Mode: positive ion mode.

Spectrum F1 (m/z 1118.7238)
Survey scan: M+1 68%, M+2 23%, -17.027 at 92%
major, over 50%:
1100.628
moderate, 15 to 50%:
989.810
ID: Best ion formula, uncertain: C60H96N9O11+. This ion alone may not settle the call. Much of the strong signal is not assigned to this ion. It comes off at 580 s. Collision energy 35.

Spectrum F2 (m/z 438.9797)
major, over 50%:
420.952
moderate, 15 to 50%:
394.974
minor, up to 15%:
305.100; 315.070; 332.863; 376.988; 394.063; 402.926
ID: Reads as inorganic or metal-containing ion. It comes off at 616 s. Collision energy 35.

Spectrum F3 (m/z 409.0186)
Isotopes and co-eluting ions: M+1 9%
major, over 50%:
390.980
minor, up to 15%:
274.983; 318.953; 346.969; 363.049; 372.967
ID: Reads as inorganic or metal-containing ion. This scan alone may not settle the call. It comes off at 617 s. Collision energy 35.

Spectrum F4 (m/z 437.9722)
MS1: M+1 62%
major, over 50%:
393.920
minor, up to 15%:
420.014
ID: Reads as inorganic or metal-containing ion. This scan alone may not settle the call. It comes off at 617 s. Collision energy 35.

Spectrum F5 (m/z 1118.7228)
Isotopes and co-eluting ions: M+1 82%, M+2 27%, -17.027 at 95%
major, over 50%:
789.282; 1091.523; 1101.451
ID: Best ion formula, uncertain: C60H96N9O11+. This ion alone may not settle the call. Much of the strong signal is not assigned to this ion. It comes off at 644 s. Collision energy 35.

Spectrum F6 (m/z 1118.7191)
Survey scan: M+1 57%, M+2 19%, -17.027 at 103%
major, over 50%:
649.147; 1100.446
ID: Best ion formula, uncertain: C60H96N9O11+. This ion alone may not settle the call. Much of the strong signal is not assigned to this ion. It comes off at 650 s. Collision energy 35.

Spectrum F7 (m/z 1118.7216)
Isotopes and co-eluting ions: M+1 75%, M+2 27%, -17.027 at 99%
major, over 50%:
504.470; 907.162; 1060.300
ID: Best ion formula, uncertain: C60H96N9O11+. This ion alone may not settle the call. Much of the strong signal is not assigned to this ion. It comes off at 651 s. Collision energy 35.

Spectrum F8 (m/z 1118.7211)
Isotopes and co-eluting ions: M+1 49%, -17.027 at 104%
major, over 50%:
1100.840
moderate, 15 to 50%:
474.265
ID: Best ion formula, uncertain: C60H96N9O11+. This ion alone may not settle the call. Much of the strong signal is not assigned to this ion. It comes off at 653 s. Collision energy 35.

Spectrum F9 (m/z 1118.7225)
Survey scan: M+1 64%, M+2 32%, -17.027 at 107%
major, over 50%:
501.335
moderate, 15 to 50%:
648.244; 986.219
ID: Tentatively Aureobasidin A, CCC(C)C1NC(=O)C2CCCN2C(=O)C(Cc2ccccc2)N(C)C(=O)C(Cc2ccccc2)NC(=O)C(C(C)C)N(C)C(=O)C(C(C)CC)OC(=O)C(C(C)(C)O)N(C)C(=O)C(CC(C)C)NC(=O)C(C(C)C)N(C)C1=O or a related isomer (C60H92N8O11, [M+NH4]+). This ion alone may not settle the call. It comes off at 655 s. Collision energy 35.

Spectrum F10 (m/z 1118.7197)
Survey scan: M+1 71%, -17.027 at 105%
major, over 50%:
666.226 [C29H32N9O10+]; 835.250; 1061.671 [C57H89N8O11+ (loss of C3H7N)]
ID: Best ion formula, uncertain: C60H96N9O11+. This ion alone may not settle the call. It comes off at 660 s. Collision energy 35.

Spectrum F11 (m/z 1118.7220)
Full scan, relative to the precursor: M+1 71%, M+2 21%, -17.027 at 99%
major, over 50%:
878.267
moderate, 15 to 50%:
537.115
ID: Best ion formula, uncertain: C60H96N9O11+. This ion alone may not settle the call. Much of the strong signal is not assigned to this ion. It comes off at 663 s. Collision energy 35.

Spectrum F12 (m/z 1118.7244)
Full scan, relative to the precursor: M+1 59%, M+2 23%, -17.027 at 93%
major, over 50%:
666.518; 668.290 [C33H42N5O10+]
ID: Tentatively Aureobasidin A, CCC(C)C1NC(=O)C2CCCN2C(=O)C(Cc2ccccc2)N(C)C(=O)C(Cc2ccccc2)NC(=O)C(C(C)C)N(C)C(=O)C(C(C)CC)OC(=O)C(C(C)(C)O)N(C)C(=O)C(CC(C)C)NC(=O)C(C(C)C)N(C)C1=O or a related isomer (C60H92N8O11, [M+NH4]+). This ion alone may not settle the call. It comes off at 671 s. Collision energy 35.

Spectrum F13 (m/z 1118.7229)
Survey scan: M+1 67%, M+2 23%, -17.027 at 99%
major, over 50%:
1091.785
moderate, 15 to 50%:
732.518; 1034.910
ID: Best ion formula, uncertain: C60H96N9O11+. This ion alone may not settle the call. Much of the strong signal is not assigned to this ion. It comes off at 675 s. Collision energy 35.

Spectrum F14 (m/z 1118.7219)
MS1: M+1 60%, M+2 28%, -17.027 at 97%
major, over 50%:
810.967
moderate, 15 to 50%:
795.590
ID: Best ion formula, uncertain: C60H96N9O11+. This ion alone may not settle the call. Much of the strong signal is not assigned to this ion. It comes off at 678 s. Collision energy 35.

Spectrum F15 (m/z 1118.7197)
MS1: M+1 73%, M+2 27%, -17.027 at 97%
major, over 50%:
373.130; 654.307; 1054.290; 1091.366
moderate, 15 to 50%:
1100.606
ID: Best ion formula, uncertain: C60H96N9O11+. This ion alone may not settle the call. Much of the strong signal is not assigned to this ion. It comes off at 683 s. Collision energy 35.

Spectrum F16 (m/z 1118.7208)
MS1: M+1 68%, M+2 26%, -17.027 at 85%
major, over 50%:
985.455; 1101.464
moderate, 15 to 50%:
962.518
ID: Best ion formula, uncertain: C60H96N9O11+. This ion alone may not settle the call. Much of the strong signal is not assigned to this ion. It comes off at 685 s. Collision energy 35.

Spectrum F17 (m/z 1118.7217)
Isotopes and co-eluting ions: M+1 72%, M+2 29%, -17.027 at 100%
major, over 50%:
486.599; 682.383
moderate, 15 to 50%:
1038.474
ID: Best ion formula, uncertain: C60H96N9O11+. This ion alone may not settle the call. It comes off at 692 s. Collision energy 35.

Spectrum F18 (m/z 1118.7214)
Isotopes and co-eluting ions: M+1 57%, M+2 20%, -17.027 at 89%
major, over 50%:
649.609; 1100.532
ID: Tentatively Aureobasidin A, CCC(C)C1NC(=O)C2CCCN2C(=O)C(Cc2ccccc2)N(C)C(=O)C(Cc2ccccc2)NC(=O)C(C(C)C)N(C)C(=O)C(C(C)CC)OC(=O)C(C(C)(C)O)N(C)C(=O)C(CC(C)C)NC(=O)C(C(C)C)N(C)C1=O or a related isomer (C60H92N8O11, [M+NH4]+). This ion alone may not settle the call. It comes off at 694 s. Collision energy 35.

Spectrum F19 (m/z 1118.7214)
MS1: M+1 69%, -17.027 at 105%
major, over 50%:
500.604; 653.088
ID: Best ion formula, uncertain: C60H96N9O11+. This ion alone may not settle the call. Much of the strong signal is not assigned to this ion. It comes off at 698 s. Collision energy 35.

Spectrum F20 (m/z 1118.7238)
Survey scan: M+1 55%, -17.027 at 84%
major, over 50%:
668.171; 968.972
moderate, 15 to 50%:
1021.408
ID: Best ion formula, uncertain: C60H96N9O11+. This ion alone may not settle the call. Much of the strong signal is not assigned to this ion. It comes off at 700 s. Collision energy 35.

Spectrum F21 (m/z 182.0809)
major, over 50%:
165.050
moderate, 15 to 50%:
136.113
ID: Ion formula C9H12NO3+; adduct and structure open. Much of the strong signal is not assigned to this ion. It comes off at 704 s. Collision energy 35.

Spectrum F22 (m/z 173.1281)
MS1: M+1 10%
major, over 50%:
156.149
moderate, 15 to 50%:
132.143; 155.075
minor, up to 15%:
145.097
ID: Best ion formula, uncertain: C8H17N2O2+. This scan alone may not settle the call. Much of the strong signal is not assigned to this ion. It comes off at 704 s. Collision energy 35.

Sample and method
Source given for the study: Brassica oleracea var. capitata
Mass spectrometer: LTQ-FT (Thermo Fisher Scientific)
This injection: organism: Brassica oleracea var. capitata; cultivar: Teruyoshi; tissue: leaf
Dataset: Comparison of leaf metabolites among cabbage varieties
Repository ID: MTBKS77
